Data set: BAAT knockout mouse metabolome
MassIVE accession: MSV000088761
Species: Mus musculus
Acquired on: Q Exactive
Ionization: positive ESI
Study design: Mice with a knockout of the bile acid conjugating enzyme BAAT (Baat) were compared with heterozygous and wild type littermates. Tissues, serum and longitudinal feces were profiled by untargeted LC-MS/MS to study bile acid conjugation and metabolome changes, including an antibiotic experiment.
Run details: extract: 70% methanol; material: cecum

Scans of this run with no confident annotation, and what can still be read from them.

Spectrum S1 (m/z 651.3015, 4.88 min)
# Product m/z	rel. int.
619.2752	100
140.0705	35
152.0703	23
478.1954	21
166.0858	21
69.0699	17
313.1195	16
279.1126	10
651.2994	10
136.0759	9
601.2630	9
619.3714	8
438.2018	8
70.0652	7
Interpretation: Precursor loses CH4O to 619.2752. Ion C34H43N4O9+, likely [M+H]+ of C34H42N4O9; structure open. This scan alone may not settle the call. (p = 0.75)

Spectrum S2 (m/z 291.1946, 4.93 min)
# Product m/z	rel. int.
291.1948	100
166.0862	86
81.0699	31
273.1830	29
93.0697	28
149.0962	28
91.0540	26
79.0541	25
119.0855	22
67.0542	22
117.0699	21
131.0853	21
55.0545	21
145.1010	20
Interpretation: Ion formula C18H27O3+; adduct and structure open. (p = 0.97)

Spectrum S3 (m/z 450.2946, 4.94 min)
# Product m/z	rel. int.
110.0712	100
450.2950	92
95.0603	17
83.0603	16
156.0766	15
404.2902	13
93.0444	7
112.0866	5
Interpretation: Precursor loses CH2O2 to 404.2902. Ion C24H40N3O5+, likely [M+H]+ of C24H39N3O5; structure open. (p = 0.78)

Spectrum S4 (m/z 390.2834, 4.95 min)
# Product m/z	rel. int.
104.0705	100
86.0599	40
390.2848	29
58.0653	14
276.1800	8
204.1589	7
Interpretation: Best ion formula, uncertain: C20H40NO6+. This scan alone may not settle the call. (p = 0.72)

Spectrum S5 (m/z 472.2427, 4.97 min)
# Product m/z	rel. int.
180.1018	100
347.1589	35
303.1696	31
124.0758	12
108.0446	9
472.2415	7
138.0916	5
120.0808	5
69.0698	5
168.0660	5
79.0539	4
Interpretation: Best ion formula, uncertain: C25H34N3O6+. This ion alone may not settle the call. (p = 0.53)

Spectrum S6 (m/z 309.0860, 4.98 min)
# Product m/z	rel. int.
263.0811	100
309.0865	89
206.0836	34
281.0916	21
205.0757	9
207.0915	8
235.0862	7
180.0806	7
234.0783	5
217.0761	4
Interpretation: Precursor loses CO to 281.0916, CH2O2 to 263.0811. Tentatively Flazin, O=C(O)c1cc2c([nH]c3ccccc32)c(-c2ccc(CO)o2)n1 (C17H12N2O4, [M+H]+). (p = 0.52).
Structure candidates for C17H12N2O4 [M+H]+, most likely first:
- Flazin, O=C(O)c1cc2c([nH]c3ccccc32)c(-c2ccc(CO)o2)n1, p=52%
- O=C1c2ncccc2-c2[nH]c(=O)c3cc(CO)c(CO)cc3c21, p=3%
- not listed, p=45%

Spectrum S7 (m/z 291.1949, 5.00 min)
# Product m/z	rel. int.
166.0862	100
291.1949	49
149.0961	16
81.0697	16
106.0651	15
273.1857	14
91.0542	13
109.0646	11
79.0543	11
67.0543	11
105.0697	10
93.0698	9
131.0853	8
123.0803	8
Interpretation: Ion formula C18H27O3+; adduct and structure open.

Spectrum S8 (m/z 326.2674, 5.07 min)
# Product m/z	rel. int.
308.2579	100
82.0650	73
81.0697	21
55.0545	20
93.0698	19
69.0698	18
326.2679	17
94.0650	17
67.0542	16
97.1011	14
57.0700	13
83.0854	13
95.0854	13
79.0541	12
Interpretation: Precursor loses H2O to 308.2579. Tentatively the lipid SPB 19:3;O3 (C19H35NO3, [M+H]+). (p = 0.75)
